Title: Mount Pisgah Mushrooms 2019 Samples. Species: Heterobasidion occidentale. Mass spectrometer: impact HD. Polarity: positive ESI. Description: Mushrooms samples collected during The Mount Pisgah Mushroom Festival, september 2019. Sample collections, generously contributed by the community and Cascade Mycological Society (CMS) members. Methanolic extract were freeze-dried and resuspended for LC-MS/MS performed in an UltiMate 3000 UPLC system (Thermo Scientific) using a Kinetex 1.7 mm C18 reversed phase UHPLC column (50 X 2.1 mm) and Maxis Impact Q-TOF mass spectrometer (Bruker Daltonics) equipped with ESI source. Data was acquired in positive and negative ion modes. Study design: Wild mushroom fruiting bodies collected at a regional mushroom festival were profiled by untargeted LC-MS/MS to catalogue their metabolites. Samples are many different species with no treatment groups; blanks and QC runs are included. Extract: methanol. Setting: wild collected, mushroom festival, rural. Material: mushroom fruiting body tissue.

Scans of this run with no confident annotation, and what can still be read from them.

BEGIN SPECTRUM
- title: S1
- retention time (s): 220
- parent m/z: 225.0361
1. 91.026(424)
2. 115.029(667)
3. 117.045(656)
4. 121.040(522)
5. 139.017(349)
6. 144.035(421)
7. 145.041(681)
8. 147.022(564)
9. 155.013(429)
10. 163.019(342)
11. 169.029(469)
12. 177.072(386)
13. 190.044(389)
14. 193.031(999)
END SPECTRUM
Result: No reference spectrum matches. No confident formula.

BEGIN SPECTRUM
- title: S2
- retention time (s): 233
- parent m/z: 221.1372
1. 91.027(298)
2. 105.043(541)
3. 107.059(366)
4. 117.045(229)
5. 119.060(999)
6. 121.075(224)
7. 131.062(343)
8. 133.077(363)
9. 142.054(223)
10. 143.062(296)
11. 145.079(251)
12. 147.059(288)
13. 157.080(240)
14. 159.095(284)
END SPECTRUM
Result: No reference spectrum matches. No confident formula. By mass alone: 121.075 C7H9N2+.

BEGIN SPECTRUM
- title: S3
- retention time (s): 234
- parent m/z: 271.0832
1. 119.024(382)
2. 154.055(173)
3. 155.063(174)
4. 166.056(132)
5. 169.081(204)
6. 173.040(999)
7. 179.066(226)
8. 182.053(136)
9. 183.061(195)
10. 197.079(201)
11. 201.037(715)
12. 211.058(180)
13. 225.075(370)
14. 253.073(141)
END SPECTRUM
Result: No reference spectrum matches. No confident formula. Losses from the precursor: H2O to 253.073.

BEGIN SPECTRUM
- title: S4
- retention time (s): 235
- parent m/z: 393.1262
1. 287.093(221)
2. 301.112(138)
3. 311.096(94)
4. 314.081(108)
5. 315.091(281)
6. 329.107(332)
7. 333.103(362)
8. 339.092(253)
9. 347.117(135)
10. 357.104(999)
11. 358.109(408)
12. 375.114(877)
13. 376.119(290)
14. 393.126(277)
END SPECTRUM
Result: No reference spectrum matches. Ranked ion formulas (unconfirmed): C25H17N2O3+, score 0.33. Losses from the precursor: H2O to 375.114, 2 H2O to 357.104.

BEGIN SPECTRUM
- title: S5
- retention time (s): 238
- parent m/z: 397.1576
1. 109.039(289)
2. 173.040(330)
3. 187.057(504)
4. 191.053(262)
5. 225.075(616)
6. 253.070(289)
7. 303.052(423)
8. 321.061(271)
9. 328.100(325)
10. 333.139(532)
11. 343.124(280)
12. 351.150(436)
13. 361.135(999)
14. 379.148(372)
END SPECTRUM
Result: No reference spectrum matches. No confident formula. Losses from the precursor: 2 H2O to 361.135, 3 H2O to 343.124.

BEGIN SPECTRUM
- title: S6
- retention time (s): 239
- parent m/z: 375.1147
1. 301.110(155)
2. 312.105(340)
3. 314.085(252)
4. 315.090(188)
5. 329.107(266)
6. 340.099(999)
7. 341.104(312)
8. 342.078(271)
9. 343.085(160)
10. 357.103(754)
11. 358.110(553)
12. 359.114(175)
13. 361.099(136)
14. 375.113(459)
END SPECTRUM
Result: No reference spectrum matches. No confident formula. Losses from the precursor: H2O to 357.103.

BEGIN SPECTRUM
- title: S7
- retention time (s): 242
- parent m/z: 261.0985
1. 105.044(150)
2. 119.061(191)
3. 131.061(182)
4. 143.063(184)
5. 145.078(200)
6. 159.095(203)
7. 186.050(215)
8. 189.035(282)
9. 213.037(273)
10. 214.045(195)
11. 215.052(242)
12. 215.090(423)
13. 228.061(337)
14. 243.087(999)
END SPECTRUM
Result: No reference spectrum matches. No confident formula. Losses from the precursor: H2O to 243.087. By mass alone: 119.061 C7H7N2+.

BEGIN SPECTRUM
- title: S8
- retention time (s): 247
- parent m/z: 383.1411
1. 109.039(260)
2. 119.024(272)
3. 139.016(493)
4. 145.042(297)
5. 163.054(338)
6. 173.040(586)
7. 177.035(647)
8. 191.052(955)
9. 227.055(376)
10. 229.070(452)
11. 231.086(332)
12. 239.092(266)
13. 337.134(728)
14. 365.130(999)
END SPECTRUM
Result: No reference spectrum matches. No confident formula. Losses from the precursor: H2O to 365.130, CH2O2 to 337.134.
